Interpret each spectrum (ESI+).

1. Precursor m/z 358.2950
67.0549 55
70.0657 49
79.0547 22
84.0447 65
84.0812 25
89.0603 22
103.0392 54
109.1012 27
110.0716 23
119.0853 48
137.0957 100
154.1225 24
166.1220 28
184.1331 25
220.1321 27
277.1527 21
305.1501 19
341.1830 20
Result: Tentative composition C20H40NO4+. (p = 0.65). Elutes at 2.8 min.
Peak assignments: 67.0549 C5H7+; 70.0657 C4H8N+; 79.0547 C6H7+; 84.0447 C4H6NO+; 84.0812 C5H10N+; 103.0392 C4H7O3+; 109.1012 C8H13+; 119.0853 C9H11+; 137.0957 C9H13O+; 154.1225 C9H16NO+; 166.1220 C10H16NO+ loss of C10H24O3; 184.1331 C10H18NO2+ loss of C10H22O2

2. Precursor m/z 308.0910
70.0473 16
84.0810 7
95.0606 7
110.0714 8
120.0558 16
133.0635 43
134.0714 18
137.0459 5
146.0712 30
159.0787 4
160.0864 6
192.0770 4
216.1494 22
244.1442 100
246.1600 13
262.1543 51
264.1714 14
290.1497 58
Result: Small ions: 95.0606 C5H7N2+, 84.0810 C5H10N+. Elutes at 2.8 min.

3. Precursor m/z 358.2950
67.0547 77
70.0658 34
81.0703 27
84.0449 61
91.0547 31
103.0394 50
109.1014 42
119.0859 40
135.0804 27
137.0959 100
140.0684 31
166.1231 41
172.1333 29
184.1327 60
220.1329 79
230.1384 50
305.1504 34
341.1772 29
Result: Tentative composition C20H40NO4+. (p = 0.76). Elutes at 2.8 min.
Peak assignments: 67.0547 C5H7+; 70.0658 C4H8N+; 81.0703 C6H9+; 84.0449 C4H6NO+; 91.0547 C7H7+; 103.0394 C4H7O3+; 109.1014 C8H13+; 119.0859 C9H11+; 135.0804 C9H11O+; 137.0959 C9H13O+; 166.1231 C10H16NO+ loss of C10H24O3; 172.1333 C9H18NO2+ loss of C11H22O2; 184.1327 C10H18NO2+ loss of C10H22O2; 230.1384 C11H20NO4+ loss of C9H20

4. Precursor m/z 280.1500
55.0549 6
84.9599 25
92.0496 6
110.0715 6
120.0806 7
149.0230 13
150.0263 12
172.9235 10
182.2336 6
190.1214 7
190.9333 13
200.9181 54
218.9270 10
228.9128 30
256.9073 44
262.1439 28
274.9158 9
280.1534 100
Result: Reads as inorganic or metal-containing ion. (p = 0.80). Elutes at 2.8 min.

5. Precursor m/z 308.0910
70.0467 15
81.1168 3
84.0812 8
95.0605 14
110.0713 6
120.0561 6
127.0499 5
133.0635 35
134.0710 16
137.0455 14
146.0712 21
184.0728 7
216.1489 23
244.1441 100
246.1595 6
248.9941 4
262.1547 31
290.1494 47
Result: Small ions: 95.0605 C5H7N2+, 84.0812 C5H10N+. Elutes at 2.8 min.

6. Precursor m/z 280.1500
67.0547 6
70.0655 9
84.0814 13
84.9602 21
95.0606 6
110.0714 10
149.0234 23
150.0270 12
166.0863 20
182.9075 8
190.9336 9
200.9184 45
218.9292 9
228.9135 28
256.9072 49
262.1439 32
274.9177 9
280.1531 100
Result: Reads as inorganic or metal-containing ion. This scan alone may not settle the call. (p = 0.78). Elutes at 2.8 min.

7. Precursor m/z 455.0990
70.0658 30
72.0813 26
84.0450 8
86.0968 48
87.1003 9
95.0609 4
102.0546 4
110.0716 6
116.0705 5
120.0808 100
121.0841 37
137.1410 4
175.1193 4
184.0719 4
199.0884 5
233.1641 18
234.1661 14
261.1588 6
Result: Small ions: 116.0705 C5H10NO2+, 86.0968 C5H12N+, 84.0450 C4H6NO+, 72.0813 C4H10N+, 70.0658 C4H8N+. Possible markers: 70.0658 (proline immonium). Elutes at 2.8 min.

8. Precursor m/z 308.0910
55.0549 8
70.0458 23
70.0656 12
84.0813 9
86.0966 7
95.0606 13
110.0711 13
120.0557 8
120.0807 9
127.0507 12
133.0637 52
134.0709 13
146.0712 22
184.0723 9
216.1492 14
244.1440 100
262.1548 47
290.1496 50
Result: Small ions: 95.0606 C5H7N2+, 86.0966 C5H12N+, 84.0813 C5H10N+, 70.0656 C4H8N+, 55.0549 C4H7+. Elutes at 2.8 min.

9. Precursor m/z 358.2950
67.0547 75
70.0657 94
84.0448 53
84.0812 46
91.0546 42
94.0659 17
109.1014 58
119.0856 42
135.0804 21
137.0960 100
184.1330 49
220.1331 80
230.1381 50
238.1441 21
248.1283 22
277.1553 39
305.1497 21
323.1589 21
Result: Tentative composition C20H40NO4+. (p = 0.76). Elutes at 2.9 min.
Peak assignments: 67.0547 C5H7+; 70.0657 C4H8N+; 84.0448 C4H6NO+; 84.0812 C5H10N+; 91.0546 C7H7+; 94.0659 C6H8N+; 109.1014 C8H13+; 119.0856 C9H11+; 135.0804 C9H11O+; 137.0960 C9H13O+; 184.1330 C10H18NO2+ loss of C10H22O2; 230.1381 C11H20NO4+ loss of C9H20

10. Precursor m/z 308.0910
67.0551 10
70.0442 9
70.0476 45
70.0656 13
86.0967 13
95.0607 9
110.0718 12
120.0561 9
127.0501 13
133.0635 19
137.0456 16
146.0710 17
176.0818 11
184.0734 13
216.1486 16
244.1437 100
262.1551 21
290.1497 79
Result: Small ions: 95.0607 C5H7N2+, 86.0967 C5H12N+, 70.0656 C4H8N+, 67.0551 C5H7+. Elutes at 2.9 min.

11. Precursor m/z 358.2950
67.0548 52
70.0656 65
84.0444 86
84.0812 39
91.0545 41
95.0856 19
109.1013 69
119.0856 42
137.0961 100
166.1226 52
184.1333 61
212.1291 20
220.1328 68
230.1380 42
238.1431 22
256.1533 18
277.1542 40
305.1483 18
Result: Tentative composition C20H40NO4+. (p = 0.76). Elutes at 2.9 min.
Peak assignments: 67.0548 C5H7+; 70.0656 C4H8N+; 84.0444 C4H6NO+; 84.0812 C5H10N+; 91.0545 C7H7+; 95.0856 C7H11+; 109.1013 C8H13+; 119.0856 C9H11+; 137.0961 C9H13O+; 166.1226 C10H16NO+ loss of C10H24O3; 184.1333 C10H18NO2+ loss of C10H22O2; 230.1380 C11H20NO4+ loss of C9H20

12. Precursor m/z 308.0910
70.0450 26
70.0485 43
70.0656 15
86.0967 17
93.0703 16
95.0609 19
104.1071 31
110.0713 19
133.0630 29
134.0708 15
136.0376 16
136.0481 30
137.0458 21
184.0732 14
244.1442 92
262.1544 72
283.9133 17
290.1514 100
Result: Small ions: 104.1071 C5H14NO+, 95.0609 C5H7N2+, 93.0703 C7H9+, 86.0967 C5H12N+, 70.0656 C4H8N+. Possible markers: 104.1071 (choline), 70.0656 (proline immonium). Elutes at 2.9 min.

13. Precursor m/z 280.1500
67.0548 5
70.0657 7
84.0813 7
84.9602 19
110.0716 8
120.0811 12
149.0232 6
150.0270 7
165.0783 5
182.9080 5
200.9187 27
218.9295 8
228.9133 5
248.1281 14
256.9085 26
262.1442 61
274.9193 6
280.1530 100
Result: Reads as inorganic or metal-containing ion. This scan alone may not settle the call. (p = 0.78). Elutes at 2.9 min.

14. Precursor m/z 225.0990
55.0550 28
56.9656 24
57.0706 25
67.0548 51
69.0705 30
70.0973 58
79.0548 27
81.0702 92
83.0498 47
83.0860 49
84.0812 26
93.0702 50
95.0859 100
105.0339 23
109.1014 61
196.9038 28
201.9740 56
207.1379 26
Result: Precursor loses C2H8NO4P to 84.0812. Small ions: 109.1014 C8H13+, 95.0859 C7H11+, 93.0702 C7H9+, 84.0812 C5H10N+, 83.0860 C6H11+, 81.0702 C6H9+, 79.0548 C6H7+, 69.0705 C5H9+, 67.0548 C5H7+, 57.0706 C4H9+, 55.0550 C4H7+. Possible markers: 84.0812 (lysine or pipecolate immonium). Candidate ion formulas, none certain: C9H13N4O3+ 0.15. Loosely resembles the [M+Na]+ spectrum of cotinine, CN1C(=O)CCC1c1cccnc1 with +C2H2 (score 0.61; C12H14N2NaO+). Elutes at 2.9 min.

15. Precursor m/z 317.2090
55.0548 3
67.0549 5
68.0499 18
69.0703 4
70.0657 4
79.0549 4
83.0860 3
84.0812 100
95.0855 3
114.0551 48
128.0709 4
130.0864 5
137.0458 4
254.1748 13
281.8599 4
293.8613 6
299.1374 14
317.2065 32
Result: Likely formula C15H28N2O5 ([M+H]+, ion C15H29N2O5+). Likely class: Carboxylic acids and derivatives. This scan alone may not settle the call. (p = 0.91). Elutes at 2.9 min.
Peak assignments: 67.0549 C5H7+; 68.0499 C4H6N+; 84.0812 C5H10N+; 114.0551 C5H8NO2+; 128.0709 C6H10NO2+ loss of C9H19NO3; 130.0864 C6H12NO2+ loss of C9H17NO3; 254.1748 C14H24NO3+ loss of CH5NO2; 317.2065 precursor
Structure candidates for C15H28N2O5 [M+H]+, most likely first: 30% 9-[[(5S)-5-amino-5-carboxypentyl]amino]-9-oxononanoic acid, NC(CCCCNC(=O)CCCCCCCC(=O)O)C(=O)O; 12% 9-[[(1S)-5-amino-1-carboxypentyl]amino]-9-oxononanoic acid, NCCCCC(NC(=O)CCCCCCCC(=O)O)C(=O)O (in silico); 58% other

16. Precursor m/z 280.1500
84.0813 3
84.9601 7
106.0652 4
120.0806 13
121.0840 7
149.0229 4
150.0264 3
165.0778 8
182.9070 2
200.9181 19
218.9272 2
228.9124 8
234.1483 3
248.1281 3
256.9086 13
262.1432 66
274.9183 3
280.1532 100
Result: Reads as inorganic or metal-containing ion. This scan alone may not settle the call. (p = 0.78). Elutes at 2.9 min.

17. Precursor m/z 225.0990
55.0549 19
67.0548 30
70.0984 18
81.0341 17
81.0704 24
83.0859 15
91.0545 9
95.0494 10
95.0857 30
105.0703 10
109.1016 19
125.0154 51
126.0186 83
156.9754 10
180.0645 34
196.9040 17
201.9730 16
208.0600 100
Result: Small ions: 109.1016 C8H13+, 105.0703 C8H9+, 95.0857 C7H11+, 91.0545 C7H7+, 83.0859 C6H11+, 81.0704 C6H9+, 67.0548 C5H7+, 55.0549 C4H7+. Elutes at 2.9 min.

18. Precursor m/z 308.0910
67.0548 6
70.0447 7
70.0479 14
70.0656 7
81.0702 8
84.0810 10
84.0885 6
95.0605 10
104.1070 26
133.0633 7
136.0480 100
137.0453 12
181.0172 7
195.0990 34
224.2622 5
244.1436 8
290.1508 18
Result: Small ions: 104.1070 C5H14NO+, 95.0605 C5H7N2+, 84.0810 C5H10N+, 81.0702 C6H9+, 70.0656 C4H8N+, 67.0548 C5H7+. Possible markers: 104.1070 (choline). Candidate ion formulas, none certain: C10H18N3O6S+ 0.10. Elutes at 2.9 min.

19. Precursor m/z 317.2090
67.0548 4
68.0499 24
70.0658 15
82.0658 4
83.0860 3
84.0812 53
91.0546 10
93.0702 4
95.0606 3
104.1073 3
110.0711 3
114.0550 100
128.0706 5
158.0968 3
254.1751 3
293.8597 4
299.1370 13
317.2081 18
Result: Likely formula C15H28N2O5 ([M+H]+, ion C15H29N2O5+). Likely class: Carboxylic acids and derivatives. This scan alone may not settle the call. (p = 0.90). Elutes at 2.9 min.
Peak assignments: 68.0499 C4H6N+; 70.0658 C4H8N+; 82.0658 C5H8N+; 84.0812 C5H10N+; 91.0546 C7H7+; 93.0702 C7H9+; 114.0550 C5H8NO2+; 128.0706 C6H10NO2+ loss of C9H19NO3; 317.2081 precursor
Structure candidates for C15H28N2O5 [M+H]+, most likely first: 30% 9-[[(5S)-5-amino-5-carboxypentyl]amino]-9-oxononanoic acid, NC(CCCCNC(=O)CCCCCCCC(=O)O)C(=O)O; 12% 9-[[(1S)-5-amino-1-carboxypentyl]amino]-9-oxononanoic acid, NCCCCC(NC(=O)CCCCCCCC(=O)O)C(=O)O (in silico); 58% other

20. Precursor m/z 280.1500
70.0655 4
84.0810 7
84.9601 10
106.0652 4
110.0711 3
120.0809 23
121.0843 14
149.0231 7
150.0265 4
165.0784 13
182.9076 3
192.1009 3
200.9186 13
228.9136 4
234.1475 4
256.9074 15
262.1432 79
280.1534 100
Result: Reads as inorganic or metal-containing ion. This scan alone may not settle the call. (p = 0.78). Elutes at 2.9 min.

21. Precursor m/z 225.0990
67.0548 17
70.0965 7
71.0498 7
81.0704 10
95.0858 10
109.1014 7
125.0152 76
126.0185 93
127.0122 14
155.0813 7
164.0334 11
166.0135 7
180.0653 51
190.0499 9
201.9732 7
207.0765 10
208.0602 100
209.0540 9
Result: Small ions: 109.1014 C8H13+, 95.0858 C7H11+, 81.0704 C6H9+, 67.0548 C5H7+. Elutes at 3.0 min.

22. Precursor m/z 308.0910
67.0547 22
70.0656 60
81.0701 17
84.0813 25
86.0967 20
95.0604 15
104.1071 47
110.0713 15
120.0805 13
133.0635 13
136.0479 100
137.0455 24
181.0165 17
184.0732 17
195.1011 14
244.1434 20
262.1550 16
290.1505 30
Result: Small ions: 104.1071 C5H14NO+, 95.0604 C5H7N2+, 86.0967 C5H12N+, 84.0813 C5H10N+, 81.0701 C6H9+, 70.0656 C4H8N+, 67.0547 C5H7+. Possible markers: 104.1071 (choline), 84.0813 (lysine or pipecolate immonium), 70.0656 (proline immonium). Elutes at 3.0 min.

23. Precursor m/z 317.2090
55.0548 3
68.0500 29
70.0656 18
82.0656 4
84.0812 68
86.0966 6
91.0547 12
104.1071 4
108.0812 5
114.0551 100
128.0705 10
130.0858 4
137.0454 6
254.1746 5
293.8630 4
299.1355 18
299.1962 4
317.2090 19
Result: Likely formula C15H28N2O5 ([M+H]+, ion C15H29N2O5+). Likely class: Carboxylic acids and derivatives. This scan alone may not settle the call. (p = 0.88). Elutes at 3.0 min.
Peak assignments: 68.0500 C4H6N+; 70.0656 C4H8N+; 82.0656 C5H8N+; 84.0812 C5H10N+; 86.0966 C5H12N+; 91.0547 C7H7+; 108.0812 C7H10N+; 114.0551 C5H8NO2+; 128.0705 C6H10NO2+ loss of C9H19NO3; 137.0454 C4H9O5+ loss of C11H20N2; 254.1746 C14H24NO3+ loss of CH5NO2; 299.1962 C15H27N2O4+ loss of H2O; 317.2090 precursor
Structure candidates for C15H28N2O5 [M+H]+, most likely first: 28% 9-[[(5S)-5-amino-5-carboxypentyl]amino]-9-oxononanoic acid, NC(CCCCNC(=O)CCCCCCCC(=O)O)C(=O)O; 10% 9-[[(1S)-5-amino-1-carboxypentyl]amino]-9-oxononanoic acid, NCCCCC(NC(=O)CCCCCCCC(=O)O)C(=O)O (in silico); 62% other

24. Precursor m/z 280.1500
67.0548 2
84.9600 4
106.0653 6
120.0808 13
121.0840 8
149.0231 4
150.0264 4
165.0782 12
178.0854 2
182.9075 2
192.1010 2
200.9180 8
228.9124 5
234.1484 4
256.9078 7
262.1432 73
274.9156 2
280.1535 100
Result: Reads as inorganic or metal-containing ion. This scan alone may not settle the call. (p = 0.78). Elutes at 3.0 min.

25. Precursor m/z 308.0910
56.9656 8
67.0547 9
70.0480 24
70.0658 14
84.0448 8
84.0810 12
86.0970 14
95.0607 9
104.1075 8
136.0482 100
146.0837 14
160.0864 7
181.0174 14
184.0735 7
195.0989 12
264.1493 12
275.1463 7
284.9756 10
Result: Small ions: 104.1075 C5H14NO+, 95.0607 C5H7N2+, 86.0970 C5H12N+, 84.0810 C5H10N+, 84.0448 C4H6NO+, 70.0658 C4H8N+, 67.0547 C5H7+. Elutes at 3.0 min.

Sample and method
Organism or sample type: Papio
Acquired on: Q Exactive
Preparation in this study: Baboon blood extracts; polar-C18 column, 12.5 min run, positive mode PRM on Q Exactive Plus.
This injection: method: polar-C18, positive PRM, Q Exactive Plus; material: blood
Data set: Massive UTEP BB Pos PRM 04192019
